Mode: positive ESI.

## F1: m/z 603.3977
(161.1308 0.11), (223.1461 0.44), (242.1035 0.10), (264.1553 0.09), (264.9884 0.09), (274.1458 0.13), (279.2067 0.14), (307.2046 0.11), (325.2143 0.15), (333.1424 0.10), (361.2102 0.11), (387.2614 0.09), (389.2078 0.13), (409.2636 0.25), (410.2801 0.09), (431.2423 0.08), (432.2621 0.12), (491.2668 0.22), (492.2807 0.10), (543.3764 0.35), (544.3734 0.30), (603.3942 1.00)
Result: Ion C32H56N2NaO7+, likely [M+Na]+ of C32H56N2O7; structure open. A better scan would help confirm this. Confidence 0.76. RT 7.8 min.
Fragment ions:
- 603.3942: C32H56N2NaO7+ precursor
- 544.3734: C31H53NaO6+•
- 543.3764: C30H52N2NaO5+ (loss of C2H4O2)
- 492.2807: C24H41N2NaO7+•
- 410.2801: C25H39NaO3+•
- 387.2614: C21H36N2NaO3+
- 333.1424: C15H22N2NaO5+
- 274.1458: C19H18N2+•
- 242.1035: C12H15N2NaO2+•

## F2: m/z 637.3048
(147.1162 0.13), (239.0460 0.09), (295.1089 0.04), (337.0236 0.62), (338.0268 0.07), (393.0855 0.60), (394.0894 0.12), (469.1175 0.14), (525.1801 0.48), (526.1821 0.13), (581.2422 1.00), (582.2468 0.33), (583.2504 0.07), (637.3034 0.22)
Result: Ion formula probably C33H51O8P2+. Confidence 0.58. RT 7.5 min.
Possible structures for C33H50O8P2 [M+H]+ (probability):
- CC(C)(C)c1ccc(OP2(=O)OCC3(CO2)COP(=O)(Oc2ccc(C(C)(C)C)cc2C(C)(C)C)OC3)c(C(C)(C)C)c1 (0.47)
- other (0.53)
Fragment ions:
- 637.3034: C33H51O8P2+ precursor
- 581.2422: C29H43O8P2+ (loss of C4H8)
- 525.1801: C25H35O8P2+
- 469.1175: C21H27O8P2+
- 393.0855: C15H23O8P2+
- 337.0236: C11H15O8P2+
- 295.1089: C15H20O4P+
- 239.0460: C11H12O4P+
- 147.1162: C11H15+

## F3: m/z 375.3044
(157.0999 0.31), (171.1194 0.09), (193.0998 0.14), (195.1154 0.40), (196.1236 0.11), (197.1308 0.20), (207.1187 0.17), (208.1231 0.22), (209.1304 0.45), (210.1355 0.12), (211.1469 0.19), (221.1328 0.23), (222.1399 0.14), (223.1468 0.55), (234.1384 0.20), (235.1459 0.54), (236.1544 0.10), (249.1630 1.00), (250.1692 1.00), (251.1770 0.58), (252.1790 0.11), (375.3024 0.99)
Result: Ion formula probably C28H39+. A better scan would help confirm this. RT 7.9 min.

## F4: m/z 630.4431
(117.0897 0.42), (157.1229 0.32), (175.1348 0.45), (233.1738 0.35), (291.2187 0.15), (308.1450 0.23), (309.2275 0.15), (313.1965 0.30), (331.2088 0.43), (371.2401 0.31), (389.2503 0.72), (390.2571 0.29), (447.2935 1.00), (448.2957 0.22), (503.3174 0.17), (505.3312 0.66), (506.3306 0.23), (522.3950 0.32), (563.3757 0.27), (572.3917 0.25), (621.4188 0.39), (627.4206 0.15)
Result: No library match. No confident formula. Low-mass fragments fit 157.1229 C9H17O2+. RT 7.8 min.

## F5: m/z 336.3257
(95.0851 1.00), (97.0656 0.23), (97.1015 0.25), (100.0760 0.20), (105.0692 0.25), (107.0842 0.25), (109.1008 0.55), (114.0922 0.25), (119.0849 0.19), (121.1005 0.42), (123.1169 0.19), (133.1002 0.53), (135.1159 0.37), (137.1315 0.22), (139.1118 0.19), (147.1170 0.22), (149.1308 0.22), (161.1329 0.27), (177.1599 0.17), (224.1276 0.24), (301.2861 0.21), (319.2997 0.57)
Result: A weak lead: FA 22:2 amide, C22H41NO, [M+H]+. Confidence 0.73. RT 8.0 min.
Fragment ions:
- 319.2997: C22H39O+ (loss of NH3)
- 161.1329: C12H17+
- 147.1170: C11H15+
- 139.1118: C9H15O+
- 137.1315: C10H17+
- 135.1159: C10H15+
- 133.1002: C10H13+
- 123.1169: C9H15+
- 121.1005: C9H13+
- 119.0849: C9H11+
- 114.0922: C6H12NO+
- 109.1008: C8H13+
- 105.0692: C8H9+
- 100.0760: C5H10NO+
- 97.1015: C7H13+
- 97.0656: C6H9O+
- 95.0851: C7H11+

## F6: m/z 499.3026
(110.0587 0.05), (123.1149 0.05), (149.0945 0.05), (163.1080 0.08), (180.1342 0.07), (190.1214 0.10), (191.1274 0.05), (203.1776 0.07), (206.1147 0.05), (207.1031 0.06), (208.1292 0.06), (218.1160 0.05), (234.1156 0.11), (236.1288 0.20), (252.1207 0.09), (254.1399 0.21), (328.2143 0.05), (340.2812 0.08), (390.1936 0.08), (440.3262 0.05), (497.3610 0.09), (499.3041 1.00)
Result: Ion formula probably C28H44NaO6+. A better scan would help confirm this. RT 7.6 min.

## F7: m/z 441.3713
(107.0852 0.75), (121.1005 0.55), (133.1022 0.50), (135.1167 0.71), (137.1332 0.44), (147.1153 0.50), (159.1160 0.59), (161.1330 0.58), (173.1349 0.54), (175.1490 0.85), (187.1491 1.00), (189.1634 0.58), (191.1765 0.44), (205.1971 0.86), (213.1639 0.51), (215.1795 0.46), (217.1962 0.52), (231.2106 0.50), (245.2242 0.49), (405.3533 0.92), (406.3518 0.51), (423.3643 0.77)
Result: The ion is C30H49O2+. A better scan would help confirm this. Confidence 0.98. RT 7.6 min.
Fragment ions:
- 405.3533: C30H45+ (loss of 2 H2O)
- 231.2106: C17H27+
- 215.1795: C16H23+
- 213.1639: C16H21+
- 189.1634: C14H21+
- 175.1490: C13H19+
- 161.1330: C12H17+
- 159.1160: C12H15+
- 137.1332: C10H17+
- 135.1167: C10H15+
- 121.1005: C9H13+
- 107.0852: C8H11+

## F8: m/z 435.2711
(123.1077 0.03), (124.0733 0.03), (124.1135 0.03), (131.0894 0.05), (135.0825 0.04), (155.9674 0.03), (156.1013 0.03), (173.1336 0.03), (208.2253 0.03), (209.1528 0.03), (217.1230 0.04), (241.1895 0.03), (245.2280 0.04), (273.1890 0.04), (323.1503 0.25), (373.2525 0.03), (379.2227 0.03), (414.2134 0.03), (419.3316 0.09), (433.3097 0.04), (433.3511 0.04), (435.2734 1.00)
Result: Ion formula probably C23H40NaO6+. A better scan would help confirm this. RT 7.7 min.

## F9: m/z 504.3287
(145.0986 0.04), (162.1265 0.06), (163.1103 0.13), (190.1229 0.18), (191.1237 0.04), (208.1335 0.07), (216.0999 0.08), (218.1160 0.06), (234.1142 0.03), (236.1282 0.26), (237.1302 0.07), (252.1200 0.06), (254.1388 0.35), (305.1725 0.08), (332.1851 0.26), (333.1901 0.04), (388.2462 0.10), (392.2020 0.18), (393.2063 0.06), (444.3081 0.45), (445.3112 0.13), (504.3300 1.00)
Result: Ion formula probably C27H47NNaO6+. Confidence 0.61. RT 7.6 min.
Fragment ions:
- 504.3300: C27H47NNaO6+ precursor
- 444.3081: C25H43NNaO4+ (loss of C2H4O2)
- 392.2020: C19H31NNaO6+
- 388.2462: C21H35NNaO4+
- 305.1725: C16H26NaO4+
- 254.1388: C13H20NO4+
- 252.1200: C11H19NNaO4+
- 236.1282: C13H18NO3+
- 218.1160: C11H17NNaO2+
- 216.0999: C11H15NNaO2+
- 208.1335: C12H18NO2+
- 190.1229: C12H16NO+

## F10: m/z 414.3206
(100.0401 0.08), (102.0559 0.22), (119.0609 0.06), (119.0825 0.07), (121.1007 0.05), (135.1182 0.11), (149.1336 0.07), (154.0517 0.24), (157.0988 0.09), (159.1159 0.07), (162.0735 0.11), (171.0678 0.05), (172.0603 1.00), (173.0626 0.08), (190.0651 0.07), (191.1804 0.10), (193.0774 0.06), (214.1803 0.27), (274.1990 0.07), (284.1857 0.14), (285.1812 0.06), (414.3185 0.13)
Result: Ion formula probably C23H44NO5+. Confidence 0.79. RT 7.5 min.
Fragment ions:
- 414.3185: C23H44NO5+ precursor
- 284.1857: C15H26NO4+
- 214.1803: C12H24NO2+
- 172.0603: C7H10NO4+
- 159.1159: C12H15+
- 121.1007: C9H13+
- 100.0401: C4H6NO2+

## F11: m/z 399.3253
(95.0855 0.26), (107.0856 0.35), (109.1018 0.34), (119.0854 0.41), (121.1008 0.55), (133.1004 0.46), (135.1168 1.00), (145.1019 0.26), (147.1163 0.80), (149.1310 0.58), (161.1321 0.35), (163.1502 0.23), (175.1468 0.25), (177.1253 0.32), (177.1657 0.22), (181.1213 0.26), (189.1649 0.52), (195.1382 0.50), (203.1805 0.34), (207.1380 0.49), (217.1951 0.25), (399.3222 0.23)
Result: Ion formula probably C27H43O2+. Confidence 0.82. RT 7.7 min.
Fragment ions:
- 399.3222: C27H43O2+ precursor
- 217.1951: C16H25+
- 207.1380: C13H19O2+
- 195.1382: C12H19O2+
- 181.1213: C11H17O2+
- 161.1321: C12H17+
- 147.1163: C11H15+
- 145.1019: C11H13+
- 135.1168: C10H15+
- 133.1004: C10H13+
- 121.1008: C9H13+
- 119.0854: C9H11+
- 109.1018: C8H13+
- 107.0856: C8H11+
- 95.0855: C7H11+

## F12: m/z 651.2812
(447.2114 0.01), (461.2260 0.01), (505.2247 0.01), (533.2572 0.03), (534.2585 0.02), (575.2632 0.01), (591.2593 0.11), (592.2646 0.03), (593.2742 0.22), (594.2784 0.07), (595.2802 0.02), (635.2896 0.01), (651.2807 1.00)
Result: Ion formula probably C37H39N4O7+. A better scan would help confirm this. Confidence 0.76. RT 7.6 min.
Fragment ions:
- 651.2807: C37H39N4O7+ precursor
- 593.2742: C35H37N4O5+ (loss of C2H2O2)
- 591.2593: C35H35N4O5+ (loss of C2H4O2)
- 575.2632: C35H35N4O4+ (loss of C2H4O3)
- 533.2572: C35H35NO4+•
- 505.2247: C31H29N4O3+

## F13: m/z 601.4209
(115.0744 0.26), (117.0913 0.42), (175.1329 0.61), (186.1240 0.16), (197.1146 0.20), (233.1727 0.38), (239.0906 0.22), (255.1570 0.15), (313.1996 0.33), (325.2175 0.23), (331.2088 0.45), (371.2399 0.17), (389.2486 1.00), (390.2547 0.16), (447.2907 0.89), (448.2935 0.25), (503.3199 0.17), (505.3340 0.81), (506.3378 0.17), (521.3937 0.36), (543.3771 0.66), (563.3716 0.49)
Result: Ion formula probably C40H57O4+. A better scan would help confirm this. RT 7.7 min.

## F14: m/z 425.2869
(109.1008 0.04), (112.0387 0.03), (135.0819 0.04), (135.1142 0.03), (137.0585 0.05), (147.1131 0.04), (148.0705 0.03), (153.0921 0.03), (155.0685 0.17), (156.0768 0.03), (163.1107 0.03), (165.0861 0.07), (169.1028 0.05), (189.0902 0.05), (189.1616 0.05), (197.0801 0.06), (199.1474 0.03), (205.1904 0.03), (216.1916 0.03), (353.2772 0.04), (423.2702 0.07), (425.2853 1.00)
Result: Ion formula probably C22H42NaO6+. RT 7.5 min.

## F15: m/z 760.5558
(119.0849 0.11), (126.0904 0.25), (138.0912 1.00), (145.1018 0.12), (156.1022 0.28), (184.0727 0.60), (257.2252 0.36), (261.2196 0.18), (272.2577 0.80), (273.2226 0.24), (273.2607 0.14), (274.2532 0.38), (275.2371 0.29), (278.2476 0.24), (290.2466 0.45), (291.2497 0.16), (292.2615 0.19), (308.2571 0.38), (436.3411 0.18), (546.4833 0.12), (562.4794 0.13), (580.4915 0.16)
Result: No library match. No confident formula. Neutral losses: C6H12O6 to 580.4915. Low-mass fragments fit 156.1022 C8H14NO2+, 145.1018 C11H13+, 138.0912 C8H12NO+, 119.0849 C9H11+. RT 7.9 min.

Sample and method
Source: Atta texana
MS platform: maXis
Extract: dichloromethane-methanol (2:1)
Material: fungus garden
Setting: fungus garden layer B
Method: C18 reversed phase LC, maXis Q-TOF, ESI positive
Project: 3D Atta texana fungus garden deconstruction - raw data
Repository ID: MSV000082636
